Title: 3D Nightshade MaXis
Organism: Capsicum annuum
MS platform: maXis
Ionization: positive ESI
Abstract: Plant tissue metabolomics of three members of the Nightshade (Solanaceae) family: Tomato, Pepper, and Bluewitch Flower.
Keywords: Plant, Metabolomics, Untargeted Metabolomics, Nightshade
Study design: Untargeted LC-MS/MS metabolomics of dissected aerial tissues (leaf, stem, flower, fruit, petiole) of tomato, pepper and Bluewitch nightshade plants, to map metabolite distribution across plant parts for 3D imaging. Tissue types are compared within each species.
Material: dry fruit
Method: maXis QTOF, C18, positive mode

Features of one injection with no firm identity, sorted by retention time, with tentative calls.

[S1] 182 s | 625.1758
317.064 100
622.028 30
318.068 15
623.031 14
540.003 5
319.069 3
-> Composition C28H33O16+; not identified further. Likely class: Flavonoids. This scan alone may not settle the call.
Assigned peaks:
- 317.064: C16H13O7+

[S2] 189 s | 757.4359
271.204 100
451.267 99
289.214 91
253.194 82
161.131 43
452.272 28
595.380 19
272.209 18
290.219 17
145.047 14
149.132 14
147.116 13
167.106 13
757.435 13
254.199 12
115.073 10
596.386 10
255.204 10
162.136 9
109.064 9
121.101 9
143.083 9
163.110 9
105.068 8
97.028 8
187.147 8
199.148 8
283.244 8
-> Tentatively CC1CCC2(OC1)OC1CC3C4CC(OC5OC(CO)C(OC6OC(CO)C(O)C(O)C6O)C(O)C5O)C5CC(O)CCC5(C)C4CCC3(C)C1C2C or a related isomer (C39H64O14, [M+H]+).
Assigned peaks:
- 97.028: C5H5O2+
- 109.064: C7H9O+
- 115.073: C6H11O2+
- 121.101: C9H13+
- 147.116: C11H15+
- 149.132: C11H17+
- 161.131: C12H17+
- 163.110: C11H15O+
- 167.106: C10H15O2+
- 187.147: C14H19+
- 199.148: C15H19+
- 253.194: C19H25+
- 271.204: C19H27O+
- 289.214: C19H29O2+
- 451.267: C25H39O7+
- 595.380: C33H55O9+ loss of C6H10O5
- 757.435: C39H65O14+ (precursor)

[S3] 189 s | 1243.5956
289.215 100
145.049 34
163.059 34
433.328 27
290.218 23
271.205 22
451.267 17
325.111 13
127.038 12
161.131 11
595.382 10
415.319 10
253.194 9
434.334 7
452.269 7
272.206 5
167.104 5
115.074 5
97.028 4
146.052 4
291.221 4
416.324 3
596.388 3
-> Tentatively CC1CCC2(OC1)OC1CC3C4CCC5CC(OC6OC(CO)C(O)C(OC7OC(CO)C(OC8OC(CO)C(O)C(OC9OC(CO)C(O)C(O)C9O)C8OC8OC(CO)C(O)C(O)C8O)C(O)C7O)C6O)C(O)CC5(C)C4CCC3(C)C1C2C or a related isomer (C57H94O29, [M+H]+). Likely class: Steroids and steroid derivatives.
Assigned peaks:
- 115.074: C6H11O2+
- 127.038: C6H7O3+
- 145.049: C6H9O4+
- 161.131: C12H17+
- 163.059: C6H11O5+
- 167.104: C10H15O2+
- 253.194: C19H25+
- 271.205: C19H27O+
- 289.215: C19H29O2+
- 325.111: C12H21O10+
- 415.319: C27H43O3+
- 433.328: C27H45O4+
- 451.267: C25H39O7+

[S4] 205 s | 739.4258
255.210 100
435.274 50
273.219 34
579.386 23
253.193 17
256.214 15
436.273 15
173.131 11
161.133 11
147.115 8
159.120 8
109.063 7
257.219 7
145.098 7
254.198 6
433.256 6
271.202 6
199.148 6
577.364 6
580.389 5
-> Ion formula probably C39H63O13+.
Assigned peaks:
- 109.063: C7H9O+
- 147.115: C11H15+
- 173.131: C13H17+
- 199.148: C15H19+
- 253.193: C19H25+
- 255.210: C19H27+
- 271.202: C19H27O+
- 273.219: C19H29O+
- 433.256: C25H37O6+
- 435.274: C25H39O6+
- 579.386: C33H55O8+ loss of C6H8O5

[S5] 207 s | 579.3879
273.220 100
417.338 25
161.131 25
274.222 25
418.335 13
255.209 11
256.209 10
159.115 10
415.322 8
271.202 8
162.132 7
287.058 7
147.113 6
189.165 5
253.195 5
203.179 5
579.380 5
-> [M+H]+ of C33H54O8; probably Timosaponin a1, CC1CCC2(OC1)OC1CC3C4CCC5CC(OC6OC(CO)C(O)C(O)C6O)CCC5(C)C4CCC3(C)C1C2C or a near isomer.
Chance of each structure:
- Timosaponin a1, CC1CCC2(OC1)OC1CC3C4CCC5CC(OC6OC(CO)C(O)C(O)C6O)CCC5(C)C4CCC3(C)C1C2C as [M+H]+, p=0.20
- Asparagoside B, CC(CCC1(O)OC2CC3C4CCC5CC(O)CCC5(C)C4CCC3(C)C2C1C)COC1OC(CO)C(O)C(O)C1O as [M+H-H2O]+, p=0.07
- not listed, p=0.73
Assigned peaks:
- 159.115: C12H15+
- 161.131: C12H17+
- 203.179: C15H23+
- 253.195: C19H25+
- 255.209: C19H27+
- 271.202: C19H27O+
- 273.220: C19H29O+
- 579.380: C33H55O8+ (precursor)

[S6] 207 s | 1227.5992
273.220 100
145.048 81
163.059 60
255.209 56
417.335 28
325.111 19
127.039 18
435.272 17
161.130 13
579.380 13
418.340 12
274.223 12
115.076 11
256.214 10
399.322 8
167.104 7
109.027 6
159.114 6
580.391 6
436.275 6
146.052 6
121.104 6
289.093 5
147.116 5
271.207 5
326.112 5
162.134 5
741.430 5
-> Tentatively CC(CCC1(O)OC2CC3C4CCC5CC(OC6OC(CO)C(OC7OC(CO)C(O)C(OC8OC(CO)C(O)C(O)C8O)C7OC7OC(CO)C(O)C(O)C7O)C(O)C6O)CCC5(C)C4CCC3(C)C2C1C)COC1OC(CO)C(O)C(O)C1O or a related isomer (C57H96O29, [M+H-H2O]+). Likely class: Steroids and steroid derivatives.
Assigned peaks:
- 109.027: C6H5O2+
- 115.076: C6H11O2+
- 127.039: C6H7O3+
- 145.048: C6H9O4+
- 147.116: C11H15+
- 161.130: C12H17+
- 163.059: C6H11O5+
- 255.209: C19H27+
- 273.220: C19H29O+
- 325.111: C12H21O10+
- 399.322: C27H43O2+
- 417.335: C27H45O3+
- 435.272: C25H39O6+

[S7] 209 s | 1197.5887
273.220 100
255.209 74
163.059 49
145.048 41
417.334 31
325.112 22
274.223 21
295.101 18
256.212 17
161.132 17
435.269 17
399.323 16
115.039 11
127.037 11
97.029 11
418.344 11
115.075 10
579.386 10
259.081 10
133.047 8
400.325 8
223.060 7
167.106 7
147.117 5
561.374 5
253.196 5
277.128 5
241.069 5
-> Tentatively CC1CCC2(OC1)OC1CC3C4CCC5CC(OC6OC(CO)C(OC7OC(CO)C(O)C(OC8OC(CO)C(O)C(OC9OCC(O)C(O)C9O)C8O)C7OC7OC(CO)C(O)C(O)C7O)C(O)C6O)CCC5(C)C4CCC3(C)C1C2C or a related isomer (C56H92O27, [M+H]+). Likely class: Steroids and steroid derivatives.
Assigned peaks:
- 97.029: C5H5O2+
- 115.039: C5H7O3+
- 115.075: C6H11O2+
- 127.037: C6H7O3+
- 133.047: C5H9O4+
- 145.048: C6H9O4+
- 147.117: C11H15+
- 161.132: C12H17+
- 163.059: C6H11O5+
- 167.106: C10H15O2+
- 223.060: C11H11O5+
- 241.069: C11H13O6+
- 255.209: C19H27+
- 259.081: C11H15O7+
- 273.220: C19H29O+
- 277.128: C12H21O7+
- 295.101: C11H19O9+
- 325.112: C12H21O10+
- 399.323: C27H43O2+
- 417.334: C27H45O3+
- 435.269: C25H39O6+

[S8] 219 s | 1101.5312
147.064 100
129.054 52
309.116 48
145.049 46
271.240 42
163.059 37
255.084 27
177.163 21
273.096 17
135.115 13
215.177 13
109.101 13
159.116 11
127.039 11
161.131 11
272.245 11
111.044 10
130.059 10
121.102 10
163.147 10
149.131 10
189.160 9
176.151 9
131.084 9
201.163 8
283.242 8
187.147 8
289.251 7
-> Tentatively C=CC(C)(CCC=C(C)CCC=C(C)CCC=C(C)COC1OC(COC2OC(C)C(O)C(O)C2O)C(O)C(O)C1OC1OC(CO)C(O)C(O)C1O)OC1OC(CO)C(OC2OC(CO)C(O)C(O)C2O)C(O)C1O or a related isomer (C50H84O26, [M+H]+). Likely class: Prenol lipids.
Chance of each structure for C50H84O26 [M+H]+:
- C=CC(C)(CCC=C(C)CCC=C(C)CCC=C(C)COC1OC(COC2OC(C)C(O)C(O)C2O)C(O)C(O)C1OC1OC(CO)C(O)C(O)C1O)OC1OC(CO)C(O)C(O)C1OC1OC(CO)C(O)C(O)C1O, p=0.20
- Capsianoside III, C=CC(C)(CCC=C(C)CCC=C(C)CCC=C(C)COC1OC(CO)C(O)C(O)C1OC1OC(COC2OC(C)C(O)C(O)C2O)C(O)C(O)C1O)OC1OC(CO)C(O)C(O)C1OC1OC(CO)C(O)C(O)C1O, p=0.17
- C=CC(C)(CCC=C(C)CCC=C(C)CCC=C(C)COC1OC(COC2OC(C)C(O)C(O)C2O)C(O)C(O)C1OC1OC(CO)C(O)C(O)C1O)OC1OC(CO)C(OC2OC(CO)C(O)C(O)C2O)C(O)C1O, p=0.05
- C=CC(C)(CCC=C(C)CCC=C(C)C(O)CC=C(C)COC1OC(COC2OC(C)C(O)C(O)C2O)C(OC2OC(C)C(O)C(O)C2O)C(O)C1O)OC1OC(CO)C(O)C(O)C1OC1OC(CO)C(O)C(O)C1O, p=0.04
- not listed, p=0.54
Assigned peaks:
- 109.101: C8H13+
- 111.044: C6H7O2+
- 127.039: C6H7O3+
- 129.054: C6H9O3+
- 131.084: C10H11+
- 135.115: C10H15+
- 145.049: C6H9O4+
- 147.064: C6H11O4+
- 149.131: C11H17+
- 159.116: C12H15+
- 161.131: C12H17+
- 163.059: C6H11O5+
- 163.147: C12H19+
- 177.163: C13H21+
- 187.147: C14H19+
- 201.163: C15H21+
- 215.177: C16H23+
- 255.084: C12H15O6+
- 271.240: C20H31+
- 273.096: C12H17O7+
- 283.242: C21H31+
- 289.251: C20H33O+
- 309.116: C12H21O9+

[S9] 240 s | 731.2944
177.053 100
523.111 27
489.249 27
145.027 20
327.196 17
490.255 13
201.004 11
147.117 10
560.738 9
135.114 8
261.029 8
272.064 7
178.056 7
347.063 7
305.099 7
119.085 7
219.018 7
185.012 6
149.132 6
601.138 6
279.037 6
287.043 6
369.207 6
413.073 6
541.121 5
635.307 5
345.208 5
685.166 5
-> Small ions: 149.132 C11H17+, 147.117 C11H15+, 119.085 C9H11+. Formula candidates: C41H44N2NaO9+ (score 0.11, explains 92%). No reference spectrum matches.

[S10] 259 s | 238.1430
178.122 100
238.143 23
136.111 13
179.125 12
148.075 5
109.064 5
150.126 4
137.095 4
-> Ion C13H20NO3+, likely [M+H]+ of C13H19NO3; structure open.
Assigned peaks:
- 109.064: C7H9O+ loss of C6H11NO2
- 136.111: C9H14N+ loss of C4H6O3
- 148.075: C9H10NO+ loss of C4H10O2
- 150.126: C10H16N+ loss of C3H4O3
- 178.122: C11H16NO+ loss of C2H4O2
- 238.143: C13H20NO3+ (precursor)

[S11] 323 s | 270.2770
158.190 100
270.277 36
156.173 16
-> Composition C17H36NO+; not identified further. This scan alone may not settle the call.
Assigned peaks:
- 156.173: C10H22N+ loss of C7H14O
- 158.190: C10H24N+ loss of C7H12O
- 270.277: C17H36NO+ (precursor)

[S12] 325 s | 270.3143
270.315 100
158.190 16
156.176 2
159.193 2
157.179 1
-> Likely Dimethyldioctylammonium, CCCCCCCC[N+](C)(C)CCCCCCCC (C18H40N, [M]+). Likely class: Organonitrogen compounds.
Chance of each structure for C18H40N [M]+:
- Dimethyldioctylammonium, CCCCCCCC[N+](C)(C)CCCCCCCC, p=0.83
- not listed, p=0.17
Assigned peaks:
- 158.190: C10H24N+ loss of C8H16
- 270.315: C18H40N+ (precursor)

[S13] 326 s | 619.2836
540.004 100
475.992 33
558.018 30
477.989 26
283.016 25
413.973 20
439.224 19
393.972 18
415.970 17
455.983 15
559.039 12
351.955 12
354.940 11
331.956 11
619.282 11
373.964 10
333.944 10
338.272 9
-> Composition C27H49NaO12P+; not identified further. This scan alone may not settle the call. Much of the strong signal is not assigned to this ion.

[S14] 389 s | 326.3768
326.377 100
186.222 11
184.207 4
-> Composition C22H48N+; not identified further. This scan alone may not settle the call.

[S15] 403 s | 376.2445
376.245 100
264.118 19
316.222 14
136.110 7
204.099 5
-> Ion formula probably C20H35NNaO4+.
Assigned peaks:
- 264.118: C12H19NNaO4+ loss of C8H16
- 316.222: C18H31NNaO2+ loss of C2H4O2
- 376.245: C20H35NNaO4+ (precursor)

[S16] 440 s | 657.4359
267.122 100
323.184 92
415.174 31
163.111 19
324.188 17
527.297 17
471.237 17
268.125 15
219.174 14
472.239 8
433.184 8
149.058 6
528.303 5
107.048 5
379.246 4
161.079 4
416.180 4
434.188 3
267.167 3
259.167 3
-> Tentatively CC(C)(C)c1cc(CCC(=O)OCC(CO)(CO)COC(=O)CCc2cc(C(C)(C)C)c(O)c(C(C)(C)C)c2)cc(C(C)(C)C)c1O (C39H60O8, [M+H]+). Likely class: Benzene and substituted derivatives.
Chance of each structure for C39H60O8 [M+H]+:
- CC(C)(C)c1cc(CCC(=O)OCC(CO)(CO)COC(=O)CCc2cc(C(C)(C)C)c(O)c(C(C)(C)C)c2)cc(C(C)(C)C)c1O, p=0.65
- CC(C)(C)c1cc(CCC(=O)OCC(C)(COC(=O)CCc2cc(C(C)(C)C)c(O)c(C(C)(C)C)c2)C(O)O)cc(C(C)(C)C)c1O, p=0.07
- not listed, p=0.28
Assigned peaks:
- 107.048: C7H7O+
- 149.058: C9H9O2+
- 163.111: C11H15O+
- 219.174: C15H23O+
- 267.122: C14H19O5+
- 323.184: C18H27O5+
- 379.246: C22H35O5+
- 415.174: C23H27O7+
- 433.184: C23H29O8+
- 471.237: C27H35O7+ loss of C12H26O
- 527.297: C31H43O7+ loss of C8H18O

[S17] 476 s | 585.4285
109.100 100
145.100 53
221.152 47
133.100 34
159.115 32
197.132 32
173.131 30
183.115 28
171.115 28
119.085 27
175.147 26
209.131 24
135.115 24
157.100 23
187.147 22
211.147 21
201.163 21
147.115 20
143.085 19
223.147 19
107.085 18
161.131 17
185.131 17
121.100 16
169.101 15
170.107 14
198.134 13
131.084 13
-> Ion C40H57O3+, likely [M+H]+ of C40H56O3; structure open. Likely class: Prenol lipids.
Chance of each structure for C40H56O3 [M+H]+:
- Antheraxanthin, CC(C=CC=C(C)C=CC1=C(C)CC(O)CC1(C)C)=CC=CC=C(C)C=CC=C(C)C=CC12OC1(C)CC(O)CC2(C)C, p=0.24
- capsanthin, CC(C=CC=C(C)C=CC(=O)C1(C)CC(O)CC1(C)C)=CC=CC=C(C)C=CC=C(C)C=CC1=C(C)CC(O)CC1(C)C, p=0.21
- CC(=O)CCCC(C)(C)C(=O)C=CC(C)=CC=CC(C)=CC=CC=C(C)C=CC=C(C)C=CC12OC1(C)CCCC2(C)C, p=0.04
- not listed, p=0.51
Assigned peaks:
- 107.085: C8H11+
- 109.100: C8H13+
- 119.085: C9H11+
- 121.100: C9H13+
- 131.084: C10H11+
- 133.100: C10H13+
- 135.115: C10H15+
- 143.085: C11H11+
- 145.100: C11H13+
- 147.115: C11H15+
- 157.100: C12H13+
- 159.115: C12H15+
- 161.131: C12H17+
- 169.101: C13H13+
- 171.115: C13H15+
- 173.131: C13H17+
- 175.147: C13H19+
- 183.115: C14H15+
- 185.131: C14H17+
- 187.147: C14H19+
- 197.132: C15H17+
- 201.163: C15H21+
- 209.131: C16H17+
- 211.147: C16H19+
- 221.152: C14H21O2+
- 223.147: C17H19+

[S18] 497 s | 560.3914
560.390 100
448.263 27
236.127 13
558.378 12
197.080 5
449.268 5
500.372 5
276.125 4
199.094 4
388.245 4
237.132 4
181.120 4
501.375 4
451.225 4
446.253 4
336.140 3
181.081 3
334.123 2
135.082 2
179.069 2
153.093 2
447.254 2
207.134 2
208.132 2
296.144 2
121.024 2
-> Ion C31H55NNaO6+, likely [M+Na]+ of C31H55NO6; structure open. This scan alone may not settle the call.
Assigned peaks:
- 179.069: C10H11O3+
- 181.081: C8H14NaO3+
- 197.080: C10H13O4+
- 207.134: C11H20NaO2+
- 208.132: C12H18NO2+
- 236.127: C13H18NO3+
- 296.144: C13H23NNaO5+
- 334.123: C15H21NNaO6+
- 336.140: C15H23NNaO6+
- 388.245: C21H35NNaO4+ loss of C10H20O2
- 448.263: C23H39NNaO6+ loss of C8H16
- 500.372: C31H50NO4+ loss of H5NaO2
- 560.390: C31H55NNaO6+ (precursor)

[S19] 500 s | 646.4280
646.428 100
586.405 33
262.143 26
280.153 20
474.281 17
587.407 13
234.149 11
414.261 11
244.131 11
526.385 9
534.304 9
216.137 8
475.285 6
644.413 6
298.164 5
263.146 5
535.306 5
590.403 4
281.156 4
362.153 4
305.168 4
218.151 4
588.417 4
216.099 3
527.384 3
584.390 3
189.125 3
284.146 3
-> Ion formula probably C35H61NNaO8+.
Assigned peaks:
- 189.125: C13H17O+
- 216.137: C14H18NO+
- 262.143: C15H20NO3+
- 280.153: C15H22NO4+
- 298.164: C15H24NO5+
- 305.168: C16H26NaO4+
- 362.153: C17H25NNaO6+
- 414.261: C23H37NNaO4+
- 474.281: C25H41NNaO6+ loss of C10H20O2
- 527.384: C28H56NaO7+ loss of C7H5NO
- 534.304: C27H45NNaO8+ loss of C8H16
- 588.417: C33H59NNaO6+ loss of C2H2O2
- 646.428: C35H61NNaO8+ (precursor)
